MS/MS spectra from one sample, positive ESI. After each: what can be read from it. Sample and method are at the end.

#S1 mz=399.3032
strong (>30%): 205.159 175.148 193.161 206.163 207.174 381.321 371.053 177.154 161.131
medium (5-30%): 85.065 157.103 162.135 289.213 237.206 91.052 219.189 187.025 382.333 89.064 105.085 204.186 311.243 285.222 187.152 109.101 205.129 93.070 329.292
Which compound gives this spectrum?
Tentative composition C21H44NaO5+. Another ion of the same compound would help confirm this. Retention 403 s.

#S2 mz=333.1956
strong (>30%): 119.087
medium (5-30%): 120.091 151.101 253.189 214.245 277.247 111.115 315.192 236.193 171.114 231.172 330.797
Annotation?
Tentative composition C20H27O4+. What was isolated is the M+2 isotope of that ion. Estimated probability 0.62. Retention 373 s.

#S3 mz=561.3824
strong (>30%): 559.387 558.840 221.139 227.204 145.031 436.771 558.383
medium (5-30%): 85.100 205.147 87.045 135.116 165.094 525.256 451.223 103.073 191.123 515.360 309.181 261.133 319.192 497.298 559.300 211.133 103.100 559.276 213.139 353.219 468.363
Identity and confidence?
By mass alone: 103.100 C3H11N4+, 87.045 C4H7O2+, 85.100 C6H13+. Retention 369 s.

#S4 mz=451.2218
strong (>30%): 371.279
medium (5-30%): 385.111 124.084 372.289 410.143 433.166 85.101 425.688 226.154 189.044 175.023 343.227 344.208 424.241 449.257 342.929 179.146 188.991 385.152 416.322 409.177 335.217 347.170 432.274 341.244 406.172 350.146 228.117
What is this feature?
Neutral losses: C3H6 to 409.177. By mass alone: 85.101 C6H13+. Retention 352 s.

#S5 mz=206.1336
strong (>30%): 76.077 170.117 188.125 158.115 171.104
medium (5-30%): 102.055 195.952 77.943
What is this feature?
Neutral losses: H2O to 188.125. By mass alone: 76.077 C3H10NO+. Retention 396 s.

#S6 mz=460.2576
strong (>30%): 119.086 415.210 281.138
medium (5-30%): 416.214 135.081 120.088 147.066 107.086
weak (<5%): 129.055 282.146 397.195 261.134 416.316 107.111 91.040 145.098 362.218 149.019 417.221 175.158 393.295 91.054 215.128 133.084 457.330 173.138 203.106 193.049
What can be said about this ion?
Formula candidates: C28H34N3O3+ (score 0.24, explains 85%). Retention 314 s.

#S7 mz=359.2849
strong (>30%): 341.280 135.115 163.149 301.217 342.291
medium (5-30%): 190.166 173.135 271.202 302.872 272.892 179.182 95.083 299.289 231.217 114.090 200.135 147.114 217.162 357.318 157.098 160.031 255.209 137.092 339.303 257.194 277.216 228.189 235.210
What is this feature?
No confident match or formula. Retention 397 s.

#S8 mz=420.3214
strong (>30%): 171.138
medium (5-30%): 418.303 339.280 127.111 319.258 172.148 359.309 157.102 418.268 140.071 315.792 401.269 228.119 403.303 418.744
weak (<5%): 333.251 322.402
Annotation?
Formula candidates: C24H42N3O3+ (score 0.50, explains 63%). Top candidate: [M+H]+ of C24H41N3O3. Retention 448 s.

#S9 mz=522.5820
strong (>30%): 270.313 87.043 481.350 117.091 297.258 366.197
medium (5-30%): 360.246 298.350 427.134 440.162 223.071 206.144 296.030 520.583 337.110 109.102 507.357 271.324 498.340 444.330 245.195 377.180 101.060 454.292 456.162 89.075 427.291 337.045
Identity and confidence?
By mass alone: 109.102 C8H13+, 87.043 C4H7O2+. Retention 407 s.

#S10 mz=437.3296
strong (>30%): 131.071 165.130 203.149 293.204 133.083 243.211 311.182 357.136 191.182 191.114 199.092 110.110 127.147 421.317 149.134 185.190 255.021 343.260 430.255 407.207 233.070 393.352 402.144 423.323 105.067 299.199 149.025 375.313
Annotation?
By mass alone: 149.134 C11H17+, 127.147 C9H19+. Retention 356 s.

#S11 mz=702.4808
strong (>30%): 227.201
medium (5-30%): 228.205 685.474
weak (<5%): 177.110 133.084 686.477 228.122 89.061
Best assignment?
Tentative composition C37H68NO11+. Another ion of the same compound would help confirm this. Estimated probability 0.57. Retention 378 s.

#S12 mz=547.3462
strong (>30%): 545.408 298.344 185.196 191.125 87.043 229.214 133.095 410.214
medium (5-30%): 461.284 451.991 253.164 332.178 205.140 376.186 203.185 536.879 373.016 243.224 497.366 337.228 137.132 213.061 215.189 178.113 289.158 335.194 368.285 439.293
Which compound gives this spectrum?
By mass alone: 133.095 C5H13N2O2+, 87.043 C4H7O2+. Retention 427 s.

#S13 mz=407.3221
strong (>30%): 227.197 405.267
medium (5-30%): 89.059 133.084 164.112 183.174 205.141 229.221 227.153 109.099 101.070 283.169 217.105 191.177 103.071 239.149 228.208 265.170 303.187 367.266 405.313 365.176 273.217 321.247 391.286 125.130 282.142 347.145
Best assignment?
By mass alone: 101.070 C4H9N2O+, 89.059 C4H9O2+. Commonly read as 89.059 (polyethylene glycol unit), though other structures fit. Retention 376 s.

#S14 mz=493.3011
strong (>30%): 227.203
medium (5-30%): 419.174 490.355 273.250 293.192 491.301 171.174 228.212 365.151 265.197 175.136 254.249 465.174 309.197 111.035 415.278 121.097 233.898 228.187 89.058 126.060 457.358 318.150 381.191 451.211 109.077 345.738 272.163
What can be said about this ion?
By mass alone: 109.077 C6H9N2+, 89.058 C4H9O2+. Commonly read as 89.058 (polyethylene glycol unit), though other structures fit. Retention 373 s.

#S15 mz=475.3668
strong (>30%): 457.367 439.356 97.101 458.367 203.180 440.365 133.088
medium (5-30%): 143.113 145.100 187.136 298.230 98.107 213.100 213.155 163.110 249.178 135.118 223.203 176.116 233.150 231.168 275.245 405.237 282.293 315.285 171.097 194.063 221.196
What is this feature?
By mass alone: 135.118 C10H15+, 97.101 C7H13+. Retention 437 s.

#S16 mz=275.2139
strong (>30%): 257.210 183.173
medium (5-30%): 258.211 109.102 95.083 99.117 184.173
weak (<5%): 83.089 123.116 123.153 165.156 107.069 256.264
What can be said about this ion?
By mass alone: 109.102 C8H13+, 99.117 C7H15+. Retention 350 s.

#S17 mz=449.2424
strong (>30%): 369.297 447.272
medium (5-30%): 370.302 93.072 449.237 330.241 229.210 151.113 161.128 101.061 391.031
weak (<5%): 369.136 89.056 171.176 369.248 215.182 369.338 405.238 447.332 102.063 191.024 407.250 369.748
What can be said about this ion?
By mass alone: 151.113 C10H15O+, 93.072 C7H9+. Retention 424 s.

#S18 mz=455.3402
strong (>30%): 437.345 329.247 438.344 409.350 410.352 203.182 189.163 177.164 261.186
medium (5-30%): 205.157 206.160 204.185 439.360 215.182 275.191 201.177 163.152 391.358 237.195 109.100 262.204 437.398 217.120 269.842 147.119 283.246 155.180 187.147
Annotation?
By mass alone: 155.180 C11H23+. Retention 449 s.

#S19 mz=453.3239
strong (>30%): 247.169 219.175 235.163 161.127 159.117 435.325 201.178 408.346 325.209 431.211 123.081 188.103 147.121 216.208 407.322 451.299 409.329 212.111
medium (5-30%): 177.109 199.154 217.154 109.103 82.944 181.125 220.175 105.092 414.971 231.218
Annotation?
By mass alone: 109.103 C8H13+, 105.092 C5H13O2+. Retention 433 s.

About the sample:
Source: Homo sapiens
MS platform: maXis
Preparation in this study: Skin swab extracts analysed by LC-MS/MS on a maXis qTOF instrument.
Material: skin swab extract
Data set: skin swabs
